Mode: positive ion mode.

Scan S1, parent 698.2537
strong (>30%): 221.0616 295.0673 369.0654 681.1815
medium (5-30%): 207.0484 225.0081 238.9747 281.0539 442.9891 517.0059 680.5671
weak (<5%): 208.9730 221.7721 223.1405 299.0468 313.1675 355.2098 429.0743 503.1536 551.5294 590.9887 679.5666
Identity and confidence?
Reads as siloxane background ion. A better scan would help confirm this. (p = 0.93). Eluted at 23.1 min.

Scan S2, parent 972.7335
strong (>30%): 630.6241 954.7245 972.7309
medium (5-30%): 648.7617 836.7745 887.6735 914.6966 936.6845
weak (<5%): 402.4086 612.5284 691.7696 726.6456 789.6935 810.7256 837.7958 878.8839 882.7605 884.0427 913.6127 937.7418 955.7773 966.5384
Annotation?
Probably Hex2Cer 42:2;O2, C54H101NO13, as [M+H]+. (p = 0.76). Eluted at 23.2 min.
Fragment ions: m/z 954.7245 C54H100NO12+ (H2O lost) | m/z 972.7309 precursor

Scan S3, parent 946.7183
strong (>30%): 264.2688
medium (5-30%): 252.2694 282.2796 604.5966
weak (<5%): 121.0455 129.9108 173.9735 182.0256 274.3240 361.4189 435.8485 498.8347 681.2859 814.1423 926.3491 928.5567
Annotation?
C52H100NO13+; most likely C52H99NO13 as [M+H]+. No structure assigned. Likely class: Sphingolipids. A better scan would help confirm this. (p = 0.93). Eluted at 23.2 min.
Fragment ions: m/z 252.2694 C17H34N+ | m/z 264.2688 C18H34N+ | m/z 282.2796 C18H36NO+

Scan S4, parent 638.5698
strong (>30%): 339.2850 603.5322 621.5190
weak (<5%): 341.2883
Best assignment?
The ion is C39H76NO5+. Much of the strong signal is not assigned to this ion. Eluted at 23.3 min.

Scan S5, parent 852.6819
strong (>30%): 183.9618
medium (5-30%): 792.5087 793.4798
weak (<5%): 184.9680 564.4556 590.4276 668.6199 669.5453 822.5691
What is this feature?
Ion formula probably C50H95NO7P+. A better scan would help confirm this. Much of the strong signal is not assigned to this ion. Eluted at 23.4 min.

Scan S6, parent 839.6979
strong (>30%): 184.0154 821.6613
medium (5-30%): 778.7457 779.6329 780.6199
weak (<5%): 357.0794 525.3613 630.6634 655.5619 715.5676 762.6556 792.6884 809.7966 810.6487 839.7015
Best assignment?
C49H96N2O6P+; most likely C49H95N2O6P as [M+H]+. No structure assigned. Likely class: Sphingolipids. A better scan would help confirm this. (p = 0.85). Eluted at 23.5 min.
Fragment ions: m/z 184.0154 C7H7NO3P+ | m/z 779.6329 C47H88O6P+ (C2H8N2 lost) | m/z 839.7015 precursor

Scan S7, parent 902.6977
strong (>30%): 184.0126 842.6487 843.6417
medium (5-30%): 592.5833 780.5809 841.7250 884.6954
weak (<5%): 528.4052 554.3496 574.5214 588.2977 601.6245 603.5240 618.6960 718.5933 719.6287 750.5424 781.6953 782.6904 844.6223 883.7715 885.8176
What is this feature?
Ion formula probably C54H97NO7P+. A better scan would help confirm this. Eluted at 23.7 min.

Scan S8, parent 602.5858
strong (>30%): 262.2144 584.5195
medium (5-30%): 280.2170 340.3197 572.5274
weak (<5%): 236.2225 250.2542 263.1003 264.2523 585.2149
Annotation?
The ion is C40H76NO2+. A better scan would help confirm this. Much of the strong signal is not assigned to this ion. Eluted at 23.7 min.

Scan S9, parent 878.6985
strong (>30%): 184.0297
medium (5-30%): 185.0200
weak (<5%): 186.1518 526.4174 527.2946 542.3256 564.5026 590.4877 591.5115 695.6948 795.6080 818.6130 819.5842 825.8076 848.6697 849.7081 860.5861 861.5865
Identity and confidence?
The ion is C52H97NO7P+. A better scan would help confirm this. Eluted at 23.7 min.

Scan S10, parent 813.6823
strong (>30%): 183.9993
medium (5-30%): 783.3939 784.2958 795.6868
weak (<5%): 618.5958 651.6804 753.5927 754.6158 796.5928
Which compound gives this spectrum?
Ion formula probably C47H94N2O6P+. A better scan would help confirm this. Eluted at 23.8 min.

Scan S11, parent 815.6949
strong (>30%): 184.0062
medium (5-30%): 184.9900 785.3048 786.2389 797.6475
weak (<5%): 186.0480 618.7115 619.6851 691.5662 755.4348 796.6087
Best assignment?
Ion formula probably C47H96N2O6P+. A better scan would help confirm this. Eluted at 23.9 min.

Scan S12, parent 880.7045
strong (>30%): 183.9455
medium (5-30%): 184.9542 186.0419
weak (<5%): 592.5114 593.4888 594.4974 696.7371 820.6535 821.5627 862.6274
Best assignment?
Ion formula probably C52H97NO7P+. What was isolated is the M+2 isotope of that ion. Eluted at 24.0 min.

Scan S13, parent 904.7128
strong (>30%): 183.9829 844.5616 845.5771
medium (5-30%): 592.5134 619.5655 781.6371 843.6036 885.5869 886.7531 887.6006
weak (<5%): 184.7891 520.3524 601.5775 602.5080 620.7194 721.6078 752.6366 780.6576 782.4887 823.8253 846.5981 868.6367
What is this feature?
Ion formula probably C54H99NO7P+. A better scan would help confirm this. Much of the strong signal is not assigned to this ion. Eluted at 24.0 min.

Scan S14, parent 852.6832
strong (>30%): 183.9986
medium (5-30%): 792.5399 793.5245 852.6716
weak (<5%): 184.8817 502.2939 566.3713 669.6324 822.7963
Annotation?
Ion formula probably C50H95NO7P+. A better scan would help confirm this. Eluted at 24.0 min.

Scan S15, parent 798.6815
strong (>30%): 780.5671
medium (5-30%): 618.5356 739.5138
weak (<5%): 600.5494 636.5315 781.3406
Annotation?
The ion is C47H92NO8+. A better scan would help confirm this. Much of the strong signal is not assigned to this ion. Eluted at 24.0 min.

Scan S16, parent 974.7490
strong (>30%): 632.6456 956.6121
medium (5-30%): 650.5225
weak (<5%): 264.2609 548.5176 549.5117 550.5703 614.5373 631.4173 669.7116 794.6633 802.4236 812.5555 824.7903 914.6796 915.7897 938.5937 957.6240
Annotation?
Ion formula probably C54H104NO13+. A better scan would help confirm this. Much of the strong signal is not assigned to this ion. Eluted at 24.0 min.

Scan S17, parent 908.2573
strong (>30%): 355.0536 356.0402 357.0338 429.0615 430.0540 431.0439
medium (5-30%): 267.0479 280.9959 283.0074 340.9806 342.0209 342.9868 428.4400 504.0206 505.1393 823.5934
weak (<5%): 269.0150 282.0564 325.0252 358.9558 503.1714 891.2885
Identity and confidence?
Reads as siloxane background ion. A better scan would help confirm this. (p = 0.93). Eluted at 24.1 min.

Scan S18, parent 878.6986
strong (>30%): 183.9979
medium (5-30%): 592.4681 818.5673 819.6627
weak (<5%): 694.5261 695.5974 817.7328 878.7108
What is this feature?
Ion formula probably C52H97NO7P+. A better scan would help confirm this. Much of the strong signal is not assigned to this ion. Eluted at 24.1 min.

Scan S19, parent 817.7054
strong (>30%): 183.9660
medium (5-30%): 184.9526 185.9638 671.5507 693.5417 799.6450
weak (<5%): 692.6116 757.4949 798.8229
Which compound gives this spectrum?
Ion formula probably C47H96N2O6P+. What was isolated is the M+2 isotope of that ion. Eluted at 24.1 min.

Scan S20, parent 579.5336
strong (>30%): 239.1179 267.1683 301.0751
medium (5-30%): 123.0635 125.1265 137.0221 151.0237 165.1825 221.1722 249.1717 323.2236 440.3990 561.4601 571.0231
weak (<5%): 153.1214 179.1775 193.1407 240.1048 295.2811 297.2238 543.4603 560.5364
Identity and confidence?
The ion is C37H71O4+. A better scan would help confirm this. Much of the strong signal is not assigned to this ion. Eluted at 24.2 min.

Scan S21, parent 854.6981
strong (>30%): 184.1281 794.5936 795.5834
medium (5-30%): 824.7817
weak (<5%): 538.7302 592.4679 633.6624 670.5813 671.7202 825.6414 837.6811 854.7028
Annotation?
Ion formula probably C50H97NO7P+. A better scan would help confirm this. Much of the strong signal is not assigned to this ion. Eluted at 24.3 min.

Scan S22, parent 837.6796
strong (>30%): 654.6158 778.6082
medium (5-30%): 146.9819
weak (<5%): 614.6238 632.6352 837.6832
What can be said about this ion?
Probably SM 42:1;O2, C47H95N2O6P, as [M+Na]+. (p = 0.83). Eluted at 24.3 min.
Fragment ions: m/z 146.9819 C2H5NaO4P+ | m/z 654.6158 C42H81NNaO2+ | m/z 778.6082 C44H86NNaO6P+ (C3H9N lost) | m/z 837.6832 precursor

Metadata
Organism or sample type: Homo sapiens
MS platform: LTQ Velos ETD
Clinical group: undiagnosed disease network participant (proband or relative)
Material: blood plasma
Method: LC-MS/MS lipidomics positive mode
Dataset: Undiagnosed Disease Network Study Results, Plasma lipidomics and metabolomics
